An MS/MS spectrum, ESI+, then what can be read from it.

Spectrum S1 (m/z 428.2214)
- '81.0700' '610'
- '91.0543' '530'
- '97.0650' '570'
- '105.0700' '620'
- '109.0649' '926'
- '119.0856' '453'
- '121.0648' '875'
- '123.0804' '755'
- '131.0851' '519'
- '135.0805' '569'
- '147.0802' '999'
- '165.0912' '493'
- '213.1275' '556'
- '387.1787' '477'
Small ions: 131.0851 C10H11+, 119.0856 C9H11+, 105.0700 C8H9+, 91.0543 C7H7+, 81.0700 C6H9+. No confident formula. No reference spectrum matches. It comes off at 482 s.

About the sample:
Source given for the study: environmental samples
Mass spectrometer: Q Exactive
Preparation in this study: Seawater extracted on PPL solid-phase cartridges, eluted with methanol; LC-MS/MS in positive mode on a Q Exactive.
Sample metadata: method: positive mode; extract: PPL solid-phase extraction; material: seawater dissolved organic matter
Dataset: Marine DOM Hawaii K-Bay Survey
Keywords: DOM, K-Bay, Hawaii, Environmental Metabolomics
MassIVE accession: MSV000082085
